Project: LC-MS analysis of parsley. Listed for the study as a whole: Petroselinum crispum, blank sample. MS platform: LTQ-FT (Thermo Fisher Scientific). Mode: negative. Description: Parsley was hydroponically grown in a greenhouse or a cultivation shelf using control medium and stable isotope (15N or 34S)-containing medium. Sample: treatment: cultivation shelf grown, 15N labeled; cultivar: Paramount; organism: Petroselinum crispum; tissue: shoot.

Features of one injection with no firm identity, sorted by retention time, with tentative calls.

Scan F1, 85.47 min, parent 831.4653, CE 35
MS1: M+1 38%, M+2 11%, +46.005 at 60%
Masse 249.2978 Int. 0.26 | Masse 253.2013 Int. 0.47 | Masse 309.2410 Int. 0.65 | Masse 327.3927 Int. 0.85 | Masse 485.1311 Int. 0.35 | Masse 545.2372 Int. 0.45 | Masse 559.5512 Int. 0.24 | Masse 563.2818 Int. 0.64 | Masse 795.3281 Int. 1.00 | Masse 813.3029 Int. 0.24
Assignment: Best ion formula, uncertain: C43H72ClO13-. Another ion of the same compound would help confirm this. Some main peaks are unassigned, so the spectrum may be mixed.

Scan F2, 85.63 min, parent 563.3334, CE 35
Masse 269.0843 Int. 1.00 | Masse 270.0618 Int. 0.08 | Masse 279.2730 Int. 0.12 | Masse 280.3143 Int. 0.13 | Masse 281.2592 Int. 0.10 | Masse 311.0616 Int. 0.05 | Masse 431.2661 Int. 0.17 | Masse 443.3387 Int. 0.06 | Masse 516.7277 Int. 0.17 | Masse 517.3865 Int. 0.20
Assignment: Candidate ion formulas, none certain: C30H47N2O8- 0.40. The spectrum may be mixed.

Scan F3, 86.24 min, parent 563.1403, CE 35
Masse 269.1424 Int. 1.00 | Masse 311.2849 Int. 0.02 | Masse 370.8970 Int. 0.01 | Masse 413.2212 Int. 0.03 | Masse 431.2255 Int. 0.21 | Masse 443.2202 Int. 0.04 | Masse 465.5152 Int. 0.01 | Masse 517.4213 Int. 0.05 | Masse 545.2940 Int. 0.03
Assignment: Best ion formula, uncertain: C26H27O14-. A better scan would help confirm this. Some main peaks are unassigned, so the spectrum may be mixed. The spectrum may be mixed.

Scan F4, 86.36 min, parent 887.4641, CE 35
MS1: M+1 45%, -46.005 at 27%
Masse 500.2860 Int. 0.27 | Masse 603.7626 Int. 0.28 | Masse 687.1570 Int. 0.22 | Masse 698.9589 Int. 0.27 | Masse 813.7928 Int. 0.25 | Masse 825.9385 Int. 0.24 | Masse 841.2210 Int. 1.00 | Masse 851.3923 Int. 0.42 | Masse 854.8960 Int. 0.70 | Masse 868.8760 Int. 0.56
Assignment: Best ion formula, uncertain: C44H71O18-. Some main peaks are unassigned, so the spectrum may be mixed.

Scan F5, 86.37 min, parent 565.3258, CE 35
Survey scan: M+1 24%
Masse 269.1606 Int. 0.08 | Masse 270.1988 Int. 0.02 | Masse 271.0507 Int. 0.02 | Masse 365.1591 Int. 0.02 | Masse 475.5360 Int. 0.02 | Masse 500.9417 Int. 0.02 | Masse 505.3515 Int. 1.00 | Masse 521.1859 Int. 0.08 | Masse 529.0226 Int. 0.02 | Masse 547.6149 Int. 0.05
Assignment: Candidate ion formulas, none certain: C26H50N2O9P- 0.30.

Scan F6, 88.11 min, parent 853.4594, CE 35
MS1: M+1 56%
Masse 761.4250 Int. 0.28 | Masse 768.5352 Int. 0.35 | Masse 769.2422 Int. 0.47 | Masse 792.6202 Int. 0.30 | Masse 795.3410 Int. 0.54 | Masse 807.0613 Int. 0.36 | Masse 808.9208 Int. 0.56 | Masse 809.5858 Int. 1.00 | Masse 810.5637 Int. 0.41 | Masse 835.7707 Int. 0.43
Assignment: Best ion formula, uncertain: C44H69O16-. Some main peaks are unassigned, so the spectrum may be mixed.

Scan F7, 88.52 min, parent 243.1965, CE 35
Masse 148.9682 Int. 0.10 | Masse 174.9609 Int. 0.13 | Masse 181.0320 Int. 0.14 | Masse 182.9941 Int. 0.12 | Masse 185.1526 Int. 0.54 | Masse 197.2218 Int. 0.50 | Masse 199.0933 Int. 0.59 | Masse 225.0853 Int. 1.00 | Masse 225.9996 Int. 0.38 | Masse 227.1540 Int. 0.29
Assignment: Best ion formula, uncertain: C14H27O3-. Some main peaks are unassigned, so the spectrum may be mixed.

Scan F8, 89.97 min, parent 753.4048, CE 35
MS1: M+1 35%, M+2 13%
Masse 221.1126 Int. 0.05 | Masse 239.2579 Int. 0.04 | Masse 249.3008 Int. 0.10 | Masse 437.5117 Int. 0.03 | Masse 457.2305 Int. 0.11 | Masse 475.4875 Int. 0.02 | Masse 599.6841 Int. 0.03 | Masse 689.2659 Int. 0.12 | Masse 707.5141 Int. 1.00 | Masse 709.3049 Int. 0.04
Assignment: Best ion formula, uncertain: C39H61O14-. A better scan would help confirm this. Some main peaks are unassigned, so the spectrum may be mixed.
